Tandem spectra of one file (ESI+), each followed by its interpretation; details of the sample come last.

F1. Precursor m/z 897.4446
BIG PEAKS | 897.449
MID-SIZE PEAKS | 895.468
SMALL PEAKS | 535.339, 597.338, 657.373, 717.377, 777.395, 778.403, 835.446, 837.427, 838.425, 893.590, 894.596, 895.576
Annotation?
Tentative composition C43H70NaO18+. This scan alone may not settle the call. Retention 6.5 min.

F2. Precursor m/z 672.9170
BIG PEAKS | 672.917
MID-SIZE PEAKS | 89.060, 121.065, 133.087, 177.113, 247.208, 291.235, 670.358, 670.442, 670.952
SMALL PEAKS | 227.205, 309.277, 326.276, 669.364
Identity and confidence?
Small ions: 121.065 C8H9O+, 89.060 C4H9O2+. Often a marker: 89.060 (polyethylene glycol unit); isomers are possible. Retention 6.5 min.

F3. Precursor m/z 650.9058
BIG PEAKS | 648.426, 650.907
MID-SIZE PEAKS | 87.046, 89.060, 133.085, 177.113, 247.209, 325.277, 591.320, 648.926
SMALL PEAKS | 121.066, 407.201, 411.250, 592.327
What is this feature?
Small ions: 89.060 C4H9O2+. Often a marker: 89.060 (polyethylene glycol unit); isomers are possible. Retention 6.5 min.

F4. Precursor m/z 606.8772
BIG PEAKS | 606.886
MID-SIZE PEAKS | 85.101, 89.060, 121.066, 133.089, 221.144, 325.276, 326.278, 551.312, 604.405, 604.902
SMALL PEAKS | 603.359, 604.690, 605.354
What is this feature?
Small ions: 89.060 C4H9O2+, 85.101 C6H13+. Often a marker: 89.060 (polyethylene glycol unit); isomers are possible. Retention 6.5 min.

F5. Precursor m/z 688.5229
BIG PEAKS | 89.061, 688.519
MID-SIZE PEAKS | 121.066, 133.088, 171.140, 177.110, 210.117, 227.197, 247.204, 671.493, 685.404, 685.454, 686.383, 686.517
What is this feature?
Tentative composition C34H74NO12+. Retention 6.5 min.

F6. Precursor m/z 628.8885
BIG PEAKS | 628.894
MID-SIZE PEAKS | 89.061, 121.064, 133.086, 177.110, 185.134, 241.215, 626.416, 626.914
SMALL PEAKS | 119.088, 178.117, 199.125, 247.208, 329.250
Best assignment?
No confident match or formula. Retention 6.6 min.

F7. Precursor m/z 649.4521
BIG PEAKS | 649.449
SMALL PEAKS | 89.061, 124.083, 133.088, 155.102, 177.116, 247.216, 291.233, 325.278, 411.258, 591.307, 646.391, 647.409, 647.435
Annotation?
Tentative composition C32H66NaO11+. This scan alone may not settle the call. Retention 6.6 min.

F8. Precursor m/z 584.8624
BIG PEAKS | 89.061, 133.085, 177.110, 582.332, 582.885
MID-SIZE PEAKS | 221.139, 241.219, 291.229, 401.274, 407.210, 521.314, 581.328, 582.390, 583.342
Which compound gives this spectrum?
Unassigned. Retention 6.6 min.

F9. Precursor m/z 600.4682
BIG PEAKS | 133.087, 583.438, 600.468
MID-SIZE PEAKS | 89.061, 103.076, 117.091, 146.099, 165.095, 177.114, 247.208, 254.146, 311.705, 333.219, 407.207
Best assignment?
The ion is C30H66NO10+. This scan alone may not settle the call. Retention 6.6 min.

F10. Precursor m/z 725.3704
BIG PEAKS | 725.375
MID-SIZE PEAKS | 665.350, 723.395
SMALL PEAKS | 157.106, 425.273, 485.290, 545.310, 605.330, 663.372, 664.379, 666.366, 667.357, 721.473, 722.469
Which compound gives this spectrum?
Tentative composition C35H58NaO14+. This scan alone may not settle the call. Retention 6.6 min.

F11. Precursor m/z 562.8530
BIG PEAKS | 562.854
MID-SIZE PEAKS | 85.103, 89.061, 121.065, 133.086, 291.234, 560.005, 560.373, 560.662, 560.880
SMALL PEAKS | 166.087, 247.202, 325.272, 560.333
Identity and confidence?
Small ions: 121.065 C8H9O+. Retention 6.6 min.

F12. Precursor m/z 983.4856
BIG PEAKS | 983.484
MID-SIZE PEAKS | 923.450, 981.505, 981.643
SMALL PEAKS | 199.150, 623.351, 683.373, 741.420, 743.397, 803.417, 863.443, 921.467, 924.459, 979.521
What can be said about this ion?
Tentative composition C47H76NaO20+. This scan alone may not settle the call. Retention 6.6 min.

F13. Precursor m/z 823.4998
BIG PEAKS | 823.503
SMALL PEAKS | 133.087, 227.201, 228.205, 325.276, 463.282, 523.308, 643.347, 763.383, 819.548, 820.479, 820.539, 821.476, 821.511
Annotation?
Tentative composition C39H76NaO16+. This ion alone may not settle the call. Retention 6.6 min.

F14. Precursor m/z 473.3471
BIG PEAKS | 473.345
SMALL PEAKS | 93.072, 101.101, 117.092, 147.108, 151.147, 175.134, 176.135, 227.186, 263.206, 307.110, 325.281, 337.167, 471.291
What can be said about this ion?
Small ions: 151.147 C11H19+. Retention 6.6 min.

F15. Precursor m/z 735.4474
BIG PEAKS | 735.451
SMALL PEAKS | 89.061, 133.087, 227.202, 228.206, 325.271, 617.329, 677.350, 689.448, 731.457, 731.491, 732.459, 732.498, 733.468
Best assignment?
Tentative composition C35H68NaO14+. This ion alone may not settle the call. Retention 6.6 min.

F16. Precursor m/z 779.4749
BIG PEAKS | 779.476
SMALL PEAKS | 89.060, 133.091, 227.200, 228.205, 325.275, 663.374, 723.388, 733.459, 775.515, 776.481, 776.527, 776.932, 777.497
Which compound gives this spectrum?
Small ions: 89.060 C4H9O2+. Often a marker: 89.060 (polyethylene glycol unit); isomers are possible. Retention 6.6 min.

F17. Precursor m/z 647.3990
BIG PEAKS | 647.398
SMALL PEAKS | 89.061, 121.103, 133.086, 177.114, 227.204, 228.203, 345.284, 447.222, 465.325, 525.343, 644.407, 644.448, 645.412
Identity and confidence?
No confident match or formula. Retention 6.7 min.

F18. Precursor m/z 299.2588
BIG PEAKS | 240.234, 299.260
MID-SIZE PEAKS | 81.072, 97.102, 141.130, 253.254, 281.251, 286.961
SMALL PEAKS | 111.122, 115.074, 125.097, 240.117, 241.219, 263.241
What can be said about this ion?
Precursor loses CH2O2 to 253.254. Small ions: 125.097 C8H13O+. Retention 6.7 min.

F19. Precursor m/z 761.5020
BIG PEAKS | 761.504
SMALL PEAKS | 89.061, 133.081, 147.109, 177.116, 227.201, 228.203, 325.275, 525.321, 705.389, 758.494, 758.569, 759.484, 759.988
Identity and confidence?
Tentative composition C40H73O13+. This scan alone may not settle the call. Retention 6.7 min.

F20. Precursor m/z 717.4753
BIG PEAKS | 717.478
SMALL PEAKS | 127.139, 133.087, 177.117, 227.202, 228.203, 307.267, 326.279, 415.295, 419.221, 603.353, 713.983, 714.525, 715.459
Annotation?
Tentative composition C38H69O12+. This scan alone may not settle the call. Retention 6.7 min.

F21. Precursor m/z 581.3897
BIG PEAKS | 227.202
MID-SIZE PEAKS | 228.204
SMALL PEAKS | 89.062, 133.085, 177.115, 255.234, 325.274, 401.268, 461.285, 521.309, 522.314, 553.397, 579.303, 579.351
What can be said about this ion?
Tentative composition C29H57O11+. This scan alone may not settle the call. Retention 6.7 min.

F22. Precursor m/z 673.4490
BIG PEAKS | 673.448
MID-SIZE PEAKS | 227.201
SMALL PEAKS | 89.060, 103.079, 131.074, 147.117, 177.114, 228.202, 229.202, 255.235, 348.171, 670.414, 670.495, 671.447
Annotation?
Tentative composition C36H65O11+. This scan alone may not settle the call. Retention 6.7 min.

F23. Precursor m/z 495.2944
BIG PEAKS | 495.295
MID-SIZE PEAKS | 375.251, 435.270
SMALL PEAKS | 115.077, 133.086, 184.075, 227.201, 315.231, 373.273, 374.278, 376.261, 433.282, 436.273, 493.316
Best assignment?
Tentative composition C25H44NaO8+. This scan alone may not settle the call. Confidence 0.78. Retention 6.7 min.
Peaks: 227.201 = C14H27O2+; 315.231 = C19H32NaO2+; 376.261 = C23H36O4+•; 435.270 = C23H40NaO6+ loss of C2H4O2; 495.295 = C25H44NaO8+ (precursor)

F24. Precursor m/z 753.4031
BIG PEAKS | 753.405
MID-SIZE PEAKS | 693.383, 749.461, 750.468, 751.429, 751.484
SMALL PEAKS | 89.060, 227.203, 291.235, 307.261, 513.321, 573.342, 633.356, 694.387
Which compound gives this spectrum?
Precursor loses C2H4O2 to 693.383, C6H12O6 to 573.342. Small ions: 89.060 C4H9O2+. Often a marker: 89.060 (polyethylene glycol unit); isomers are possible. Retention 6.7 min.

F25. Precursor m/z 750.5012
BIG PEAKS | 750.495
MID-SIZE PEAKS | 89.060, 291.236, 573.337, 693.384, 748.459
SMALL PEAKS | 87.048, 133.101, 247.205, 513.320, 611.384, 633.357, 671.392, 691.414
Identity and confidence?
Small ions: 89.060 C4H9O2+. Often a marker: 89.060 (polyethylene glycol unit); isomers are possible. Retention 6.7 min.

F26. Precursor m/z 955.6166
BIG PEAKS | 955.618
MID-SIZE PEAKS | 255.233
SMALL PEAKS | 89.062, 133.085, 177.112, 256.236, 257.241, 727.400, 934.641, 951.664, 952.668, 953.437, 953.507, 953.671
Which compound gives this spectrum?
The ion is C46H92NaO18+. This ion alone may not settle the call. Retention 6.8 min.

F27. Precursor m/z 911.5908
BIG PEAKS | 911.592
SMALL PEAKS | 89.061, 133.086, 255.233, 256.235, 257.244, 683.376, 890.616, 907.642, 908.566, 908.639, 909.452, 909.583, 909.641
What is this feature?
Likely CCCCCCCCCCCCCC(=O)OCCOCCOCCOCCOCCOCCOCCOCCOCCOCCOCCOCCOCCOCCOCCO or a close isomer (C44H88O17, [M+Na]+). Retention 6.8 min.

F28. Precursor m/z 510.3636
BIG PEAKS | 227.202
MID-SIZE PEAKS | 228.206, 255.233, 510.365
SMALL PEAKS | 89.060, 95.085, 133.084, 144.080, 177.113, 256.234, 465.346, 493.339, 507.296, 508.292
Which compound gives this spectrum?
Tentative composition C25H52NO9+. This scan alone may not settle the call. Retention 6.8 min.

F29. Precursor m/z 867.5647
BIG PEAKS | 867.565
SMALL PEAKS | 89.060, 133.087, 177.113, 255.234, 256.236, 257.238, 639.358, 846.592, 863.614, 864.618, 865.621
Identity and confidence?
Tentative composition C42H84NaO16+. This ion alone may not settle the call. Retention 6.8 min.

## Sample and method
Source: Homo sapiens
Mass spectrometer: maXis
Study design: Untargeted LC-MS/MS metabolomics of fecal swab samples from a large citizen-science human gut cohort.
Material: feces
Extract: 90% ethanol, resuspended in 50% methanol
Clinical group: unhealthy (not otherwise specified)
Data set: AmericanGut3K dataset
